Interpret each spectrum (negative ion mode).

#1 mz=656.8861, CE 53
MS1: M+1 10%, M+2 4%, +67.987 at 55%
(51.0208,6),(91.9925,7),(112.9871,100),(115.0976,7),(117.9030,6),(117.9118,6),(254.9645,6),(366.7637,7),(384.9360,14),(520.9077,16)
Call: Reads as inorganic or metal-containing ion. Retention time: 701 s.

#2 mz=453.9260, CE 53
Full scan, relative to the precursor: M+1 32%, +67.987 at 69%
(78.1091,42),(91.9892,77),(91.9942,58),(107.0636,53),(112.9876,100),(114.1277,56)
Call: Reads as inorganic or metal-containing ion. A better scan would help confirm this. Retention time: 705 s.

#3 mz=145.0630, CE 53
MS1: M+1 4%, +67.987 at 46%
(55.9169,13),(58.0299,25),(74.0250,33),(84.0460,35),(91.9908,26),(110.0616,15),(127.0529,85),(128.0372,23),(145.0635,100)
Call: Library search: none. Formula: undetermined. Losses from the precursor: NH3 to 128.0372, H2O to 127.0529. By mass alone: 84.0460 C4H6NO-, 74.0250 C2H4NO2-, 58.0299 C2H4NO-. Possible markers: 74.0250 (glycinate). Retention time: 707 s.

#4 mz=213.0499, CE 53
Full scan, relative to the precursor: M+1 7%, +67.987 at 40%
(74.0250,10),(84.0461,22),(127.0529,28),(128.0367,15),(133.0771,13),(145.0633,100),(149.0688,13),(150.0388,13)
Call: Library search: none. Formula: undetermined. By mass alone: 74.0250 C2H4NO2-. Retention time: 707 s.

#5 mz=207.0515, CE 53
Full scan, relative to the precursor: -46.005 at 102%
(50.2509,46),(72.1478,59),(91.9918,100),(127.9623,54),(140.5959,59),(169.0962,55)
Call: Ion formula probably C7H11O7-. A better scan would help confirm this. Some main peaks are unassigned, so the spectrum may be mixed. Retention time: 708 s.

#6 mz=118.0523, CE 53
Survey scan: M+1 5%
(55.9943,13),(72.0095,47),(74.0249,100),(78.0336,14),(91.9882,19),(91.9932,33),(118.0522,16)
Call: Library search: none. Formula: undetermined. Losses from the precursor: C2H6O to 72.0095. By mass alone: 74.0249 C2H4NO2-, 72.0095 C2H2NO2-. Possible markers: 74.0249 (glycinate). Retention time: 710 s.

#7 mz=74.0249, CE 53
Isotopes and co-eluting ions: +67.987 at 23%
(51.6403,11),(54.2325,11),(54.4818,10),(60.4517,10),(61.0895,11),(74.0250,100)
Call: Ion formula probably C2H4NO2-. Possibly formed in the source. Retention time: 714 s.

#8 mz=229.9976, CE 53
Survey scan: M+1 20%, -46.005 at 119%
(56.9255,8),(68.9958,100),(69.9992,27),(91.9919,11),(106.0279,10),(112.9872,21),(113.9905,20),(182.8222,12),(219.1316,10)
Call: The ion is C4H3F6O4-. Class: Organooxygen compounds. What was isolated is the M+1 isotope of that ion. Retention time: 714 s.

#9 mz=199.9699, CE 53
(70.9574,33),(74.0073,71) C2H4NS-,(77.9354,36),(80.9655,100) HO3S-,(91.9907,63)
Call: Likely formula C3H7NO5S2 ([M-H]-, ion C3H6NO5S2-). A better scan would help confirm this. Retention time: 714 s.
Structure candidates for C3H7NO5S2 [M-H]-, most likely first: Cysteine-S-sulfate, NC(CSS(=O)(=O)O)C(=O)O, p=29%; not listed, p=71%

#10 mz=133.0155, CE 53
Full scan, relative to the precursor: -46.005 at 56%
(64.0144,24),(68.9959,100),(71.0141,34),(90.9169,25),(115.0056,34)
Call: Ion formula probably C5HN4O-. A better scan would help confirm this. Some main peaks are unassigned, so the spectrum may be mixed. Retention time: 717 s.

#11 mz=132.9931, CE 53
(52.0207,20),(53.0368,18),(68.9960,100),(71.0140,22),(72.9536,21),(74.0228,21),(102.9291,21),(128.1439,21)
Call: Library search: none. Formula: undetermined. By mass alone: 71.0140 C3H3O2-. The spectrum may be mixed. Retention time: 717 s.

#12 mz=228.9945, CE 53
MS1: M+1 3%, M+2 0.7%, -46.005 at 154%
(68.9958,100) CF3-,(112.9869,26),(182.9895,7) C3HF6O2-
Call: Ion formula probably C4H3F6O4-. Retention time: 720 s.

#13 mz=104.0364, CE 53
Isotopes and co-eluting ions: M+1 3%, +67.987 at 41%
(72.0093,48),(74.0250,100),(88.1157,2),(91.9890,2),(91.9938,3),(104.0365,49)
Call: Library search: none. Formula: undetermined. Losses from the precursor: CH2O to 74.0250, CH4O to 72.0093. By mass alone: 74.0250 C2H4NO2-, 72.0093 C2H2NO2-. Possible markers: 74.0250 (glycinate). Retention time: 720 s.

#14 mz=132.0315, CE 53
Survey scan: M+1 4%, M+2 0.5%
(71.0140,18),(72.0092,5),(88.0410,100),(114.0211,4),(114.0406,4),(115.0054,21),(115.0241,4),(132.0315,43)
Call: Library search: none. Formula: undetermined. Losses from the precursor: NH3 to 115.0054, CO2 to 88.0410. By mass alone: 71.0140 C3H3O2-. Retention time: 723 s.

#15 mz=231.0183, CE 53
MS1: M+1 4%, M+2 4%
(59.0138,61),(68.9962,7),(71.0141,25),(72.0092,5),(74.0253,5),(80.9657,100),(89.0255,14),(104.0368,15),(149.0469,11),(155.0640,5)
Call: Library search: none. Tentative formulas, best first: C5H11O8S-, score 0.63. The first would be C5H12O8S as [M-H]-. Under C5H11O8S-: assigned ions: 80.9657 HO3S-, 71.0141 C3H3O2-, 59.0138 C2H3O2-. Retention time: 724 s.

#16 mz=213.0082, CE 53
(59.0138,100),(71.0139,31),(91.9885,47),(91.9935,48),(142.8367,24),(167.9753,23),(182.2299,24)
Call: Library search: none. Formula: undetermined. By mass alone: 71.0139 C3H3O2-, 59.0138 C2H3O2-. Retention time: 727 s.

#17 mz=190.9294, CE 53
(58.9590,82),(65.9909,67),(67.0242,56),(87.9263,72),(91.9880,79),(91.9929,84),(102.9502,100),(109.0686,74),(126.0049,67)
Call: Reads as inorganic or metal-containing ion. A better scan would help confirm this. Retention time: 730 s.

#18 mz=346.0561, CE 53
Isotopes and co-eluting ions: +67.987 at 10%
(70.2404,8),(78.9594,100) O3P- metaphosphate,(81.6049,9),(91.9900,10),(124.6671,9)
Call: [M-H]- of C10H14N5O7P, probably adenosine 5'-monophosphate, Nc1ncnc2c1ncn2C1OC(COP(=O)(O)O)C(O)C1O. Class: Purine nucleotides. A better scan would help confirm this. Retention time: 730 s.
Structure candidates for C10H14N5O7P [M-H]-, most likely first: adenosine 5'-monophosphate, Nc1ncnc2c1ncn2C1OC(COP(=O)(O)O)C(O)C1O, p=80%; not listed, p=20%

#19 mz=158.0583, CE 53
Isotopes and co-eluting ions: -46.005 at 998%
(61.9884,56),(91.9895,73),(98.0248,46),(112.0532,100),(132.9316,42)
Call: Ion formula probably C3H13NO4P-. A better scan would help confirm this. Retention time: 730 s.

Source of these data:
Instrument: Thermo Q Exactive Orbitrap
Preparation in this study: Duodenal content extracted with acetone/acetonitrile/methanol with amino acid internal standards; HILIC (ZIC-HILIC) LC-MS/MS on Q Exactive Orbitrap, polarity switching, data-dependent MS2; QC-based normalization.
Run type: pooled QC
This injection: material: Duodenum; treatment group: Quality Control; sample source: Quality Control; chromatography: HILIC; Merck SeQuant ZIC-HILIC (150 x 2.1 mm, 5 µm)
Title: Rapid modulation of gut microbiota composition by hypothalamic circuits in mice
